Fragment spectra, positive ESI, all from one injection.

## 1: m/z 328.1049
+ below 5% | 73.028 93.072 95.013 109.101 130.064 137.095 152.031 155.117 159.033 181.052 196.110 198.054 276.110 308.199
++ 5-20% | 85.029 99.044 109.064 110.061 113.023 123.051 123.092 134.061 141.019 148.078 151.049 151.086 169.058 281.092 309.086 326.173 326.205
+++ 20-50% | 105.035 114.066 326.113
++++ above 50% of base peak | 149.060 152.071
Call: [M+H]+ of C14H17NO8; a weak lead is Acetaminophen glucuronide, CC(=O)Nc1ccc(OC2OC(C(=O)O)C(O)C(O)C2O)cc1 or something close to it. Class: Organooxygen compounds. Elutes at 153 s.
Chance of each structure for C14H17NO8 [M+H]+: 26% Acetaminophen glucuronide, CC(=O)Nc1ccc(OC2OC(C(=O)O)C(O)C(O)C2O)cc1; 74% none of these
Annotated peaks: 198.054: C12H8NO2+; 152.071: C8H10NO2+; 149.060: C9H9O2+; 141.019: C6H5O4+; 134.061: C8H8NO+; 113.023: C5H5O3+; 110.061: C6H8NO+; 109.101: C8H13+; 109.064: C7H9O+; 105.035: C7H5O+; 99.044: C5H7O2+; 95.013: C5H3O2+; 85.029: C4H5O2+; 73.028: C3H5O2+

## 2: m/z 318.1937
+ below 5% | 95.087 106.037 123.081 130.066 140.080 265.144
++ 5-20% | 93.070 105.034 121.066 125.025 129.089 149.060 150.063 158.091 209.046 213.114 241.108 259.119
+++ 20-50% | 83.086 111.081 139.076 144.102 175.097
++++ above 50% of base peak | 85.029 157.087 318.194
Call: A weak lead: CAR 8:1;O2, C15H27NO6, [M+H]+. Elutes at 154 s.
Annotated peaks: 265.144: C15H21O4+ loss of 2 H2O + NH3; 259.119: C12H19O6+ loss of C3H9N; 241.108: C12H17O5+ loss of C3H11NO; 175.097: C8H15O4+; 157.087: C8H13O3+; 149.060: C9H9O2+; 144.102: C7H14NO2+; 139.076: C8H11O2+; 130.066: C9H8N+; 129.089: C7H13O2+; 121.066: C8H9O+; 111.081: C7H11O+; 105.034: C7H5O+; 93.070: C7H9+; 85.029: C4H5O2+; 83.086: C6H11+

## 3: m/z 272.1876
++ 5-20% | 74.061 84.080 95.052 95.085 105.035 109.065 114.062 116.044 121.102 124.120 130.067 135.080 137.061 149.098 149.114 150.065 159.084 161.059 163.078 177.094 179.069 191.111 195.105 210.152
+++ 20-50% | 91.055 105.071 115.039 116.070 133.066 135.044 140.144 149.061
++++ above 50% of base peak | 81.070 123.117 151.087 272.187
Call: Tentative composition C14H26NO4+. This scan alone may not settle the call. Elutes at 154 s.
Chance of each structure for C14H25NO4 [M+H]+: 28% CC1(C)CC(OC(=O)CCCC(=O)O)CC(C)(C)N1; 18% COC(=O)CCC(=O)OC1CC(C)(C)NC(C)(C)C1; 3% CC(CC(=O)OC1CC(C)(C)NC(C)(C)C1)C(=O)O; 51% none of these
Annotated peaks: 272.187: C14H26NO4+ precursor; 149.061: C9H9O2+; 140.144: C9H18N+; 137.061: C8H9O2+; 135.080: C9H11O+; 135.044: C8H7O2+; 133.066: C9H9O+; 123.117: C9H15+; 121.102: C9H13+; 116.070: C5H10NO2+; 115.039: C5H7O3+; 109.065: C7H9O+; 105.071: C8H9+; 95.085: C7H11+; 91.055: C7H7+; 84.080: C5H10N+; 81.070: C6H9+; 74.061: C3H8NO+

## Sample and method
Source: Homo sapiens
Mass spectrometer: impact
Study design: Fecal metabolomics of children and adolescents with type 1 diabetes compared with healthy controls. Stool extracts were analysed by untargeted LC-MS/MS, with solvent, resuspension and no-injection blanks and standard mixes as controls.
This injection: clinical group: type 1 diabetes; extract: methanol-water (1:1); material: feces; method: C18 reverse phase, positive ESI, Bruker Maxis Impact
Title: SEED Grants - - Fecal
